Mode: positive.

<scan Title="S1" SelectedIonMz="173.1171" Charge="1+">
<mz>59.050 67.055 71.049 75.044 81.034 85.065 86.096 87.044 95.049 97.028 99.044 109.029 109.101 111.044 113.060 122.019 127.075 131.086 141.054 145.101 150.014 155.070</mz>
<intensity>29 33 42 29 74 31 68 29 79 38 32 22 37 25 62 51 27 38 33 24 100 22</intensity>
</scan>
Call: Mass differences fit C2H6O to 127.075, CH2O2 + H2O to 109.101. Low-mass fragments fit 109.101 C8H13+, 99.044 C5H7O2+, 87.044 C4H7O2+, 75.044 C3H7O2+, 71.049 C4H7O+, 67.055 C5H7+, 59.050 C3H7O+. Retention 5.7 min.

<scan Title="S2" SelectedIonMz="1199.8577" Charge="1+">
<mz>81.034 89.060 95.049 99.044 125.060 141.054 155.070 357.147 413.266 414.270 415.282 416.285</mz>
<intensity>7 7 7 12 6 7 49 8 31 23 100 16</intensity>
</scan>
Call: Low-mass fragments fit 89.060 C4H9O2+, 81.034 C5H5O+. Retention 5.7 min.

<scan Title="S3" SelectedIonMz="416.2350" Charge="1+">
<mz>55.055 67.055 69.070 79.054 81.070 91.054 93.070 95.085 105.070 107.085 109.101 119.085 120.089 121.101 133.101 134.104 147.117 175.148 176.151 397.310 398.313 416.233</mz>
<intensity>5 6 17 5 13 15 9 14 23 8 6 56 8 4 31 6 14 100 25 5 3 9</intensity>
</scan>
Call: [M+H]+ of C23H33N3O2S; best candidate, uncertain: Cc1cc(C(C)(C)C)cc(C)c1CN1CCN(c2ccc(S(N)(=O)=O)cc2)CC1. Confidence 0.51. Retention 5.7 min.
Annotated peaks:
- 416.233 = precursor
- 175.148 = C13H19+
- 147.117 = C11H15+
- 119.085 = C9H11+
- 109.101 = C8H13+
- 107.085 = C8H11+
- 105.070 = C8H9+
- 95.085 = C7H11+
- 93.070 = C7H9+
- 91.054 = C7H7+
- 81.070 = C6H9+
- 79.054 = C6H7+
- 69.070 = C5H9+
- 67.055 = C5H7+
- 55.055 = C4H7+
Ranked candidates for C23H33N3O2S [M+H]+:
- Cc1cc(C(C)(C)C)cc(C)c1CN1CCN(c2ccc(S(N)(=O)=O)cc2)CC1 (0.51)
- not listed (0.49)

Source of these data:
Species: Homo sapiens
Mass spectrometer: Q Exactive
Study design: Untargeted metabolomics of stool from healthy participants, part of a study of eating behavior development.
Extract: ethanol-water (9:1)
Material: stool
Method: C18 RP-UHPLC, Q Exactive, positive mode
Clinical group: healthy
Title: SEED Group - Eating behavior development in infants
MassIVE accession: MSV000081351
